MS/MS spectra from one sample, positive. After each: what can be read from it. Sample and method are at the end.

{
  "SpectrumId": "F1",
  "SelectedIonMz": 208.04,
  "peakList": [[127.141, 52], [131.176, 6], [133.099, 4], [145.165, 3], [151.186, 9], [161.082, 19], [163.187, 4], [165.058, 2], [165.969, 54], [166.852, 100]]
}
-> Reads as inorganic or metal-containing ion. A better scan would help confirm this. Confidence 0.78. tR 1355 s.

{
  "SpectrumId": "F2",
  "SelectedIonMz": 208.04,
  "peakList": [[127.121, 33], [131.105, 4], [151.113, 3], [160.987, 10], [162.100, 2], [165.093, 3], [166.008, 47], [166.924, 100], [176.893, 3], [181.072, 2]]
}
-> Reads as inorganic or metal-containing ion. A better scan would help confirm this. Confidence 0.64. tR 1354 s.

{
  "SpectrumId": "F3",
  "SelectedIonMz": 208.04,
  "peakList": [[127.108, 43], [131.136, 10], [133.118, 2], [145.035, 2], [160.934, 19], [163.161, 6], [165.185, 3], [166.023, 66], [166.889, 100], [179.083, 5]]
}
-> Reads as inorganic or metal-containing ion. A better scan would help confirm this. Confidence 0.75. tR 1362 s.

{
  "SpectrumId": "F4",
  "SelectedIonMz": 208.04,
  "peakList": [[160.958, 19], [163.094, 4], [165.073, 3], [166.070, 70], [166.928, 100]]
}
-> Reads as inorganic or metal-containing ion. A better scan would help confirm this. Confidence 0.72. tR 1353 s.

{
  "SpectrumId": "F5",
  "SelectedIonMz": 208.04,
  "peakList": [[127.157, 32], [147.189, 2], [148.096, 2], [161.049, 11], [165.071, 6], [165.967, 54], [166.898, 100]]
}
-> Reads as inorganic or metal-containing ion. A better scan would help confirm this. Confidence 0.78. tR 1350 s.

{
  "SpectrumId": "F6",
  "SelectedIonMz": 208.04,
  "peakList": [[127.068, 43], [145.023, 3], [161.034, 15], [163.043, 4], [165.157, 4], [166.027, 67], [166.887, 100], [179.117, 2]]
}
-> Reads as inorganic or metal-containing ion. A better scan would help confirm this. Confidence 0.78. tR 1349 s.

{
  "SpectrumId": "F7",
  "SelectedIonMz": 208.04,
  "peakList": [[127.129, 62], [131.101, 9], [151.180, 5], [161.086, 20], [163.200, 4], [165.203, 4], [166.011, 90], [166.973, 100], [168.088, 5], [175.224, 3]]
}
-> Reads as inorganic or metal-containing ion. A better scan would help confirm this. Confidence 0.73. tR 1361 s.

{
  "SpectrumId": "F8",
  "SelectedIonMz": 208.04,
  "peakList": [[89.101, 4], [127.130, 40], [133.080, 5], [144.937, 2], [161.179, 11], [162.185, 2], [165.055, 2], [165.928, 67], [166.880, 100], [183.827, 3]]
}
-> Reads as inorganic or metal-containing ion. A better scan would help confirm this. Confidence 0.68. tR 1351 s.

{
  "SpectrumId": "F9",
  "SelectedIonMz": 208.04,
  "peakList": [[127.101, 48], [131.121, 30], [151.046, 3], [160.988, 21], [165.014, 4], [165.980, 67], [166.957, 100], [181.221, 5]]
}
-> Reads as inorganic or metal-containing ion. A better scan would help confirm this. Confidence 0.73. tR 1358 s.

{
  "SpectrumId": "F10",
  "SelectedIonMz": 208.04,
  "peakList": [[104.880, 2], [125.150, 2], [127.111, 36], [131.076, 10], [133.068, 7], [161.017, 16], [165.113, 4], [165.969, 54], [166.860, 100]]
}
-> Reads as inorganic or metal-containing ion. A better scan would help confirm this. Confidence 0.78. tR 1364 s.

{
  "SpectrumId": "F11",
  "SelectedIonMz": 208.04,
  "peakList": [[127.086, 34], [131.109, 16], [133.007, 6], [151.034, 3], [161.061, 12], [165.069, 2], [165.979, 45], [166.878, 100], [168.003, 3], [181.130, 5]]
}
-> Reads as inorganic or metal-containing ion. A better scan would help confirm this. Confidence 0.76. tR 1358 s.

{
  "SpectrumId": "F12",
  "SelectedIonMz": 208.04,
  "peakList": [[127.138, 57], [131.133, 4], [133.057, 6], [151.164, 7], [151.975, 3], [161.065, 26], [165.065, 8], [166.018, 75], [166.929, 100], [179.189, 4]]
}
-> Reads as inorganic or metal-containing ion. A better scan would help confirm this. Confidence 0.75. tR 1348 s.

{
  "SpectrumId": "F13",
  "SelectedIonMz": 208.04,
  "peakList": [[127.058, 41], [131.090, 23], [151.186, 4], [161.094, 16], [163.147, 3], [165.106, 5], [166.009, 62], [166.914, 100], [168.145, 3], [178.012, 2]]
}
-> Reads as inorganic or metal-containing ion. A better scan would help confirm this. Confidence 0.78. tR 1360 s.

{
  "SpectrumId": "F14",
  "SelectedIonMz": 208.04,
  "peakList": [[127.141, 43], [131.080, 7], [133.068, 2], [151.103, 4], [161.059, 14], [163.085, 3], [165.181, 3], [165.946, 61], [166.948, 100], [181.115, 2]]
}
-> Reads as inorganic or metal-containing ion. A better scan would help confirm this. Confidence 0.78. tR 1365 s.

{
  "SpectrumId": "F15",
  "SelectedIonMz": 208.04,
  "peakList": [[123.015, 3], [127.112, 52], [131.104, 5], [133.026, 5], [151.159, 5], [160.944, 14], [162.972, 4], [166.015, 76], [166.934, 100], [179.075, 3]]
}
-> Reads as inorganic or metal-containing ion. A better scan would help confirm this. Confidence 0.78. tR 1366 s.

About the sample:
Species: Thalassiosira pseudonana
Acquired on: Thermo Scientific LTQ FT Ultra
Preparation in this study: Extracts reconstituted in 90:10 water:acetonitrile; reverse-phase Synergi Fusion-RP column; LTQ FT Ultra, ESI positive, m/z 100-1000.
This injection: method: reverse phase LC, LTQ FT Ultra, ESI positive; extract: 90:10 water:acetonitrile
Title: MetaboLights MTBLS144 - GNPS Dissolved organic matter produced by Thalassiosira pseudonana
Tags: Thalassiosira pseudonana
MassIVE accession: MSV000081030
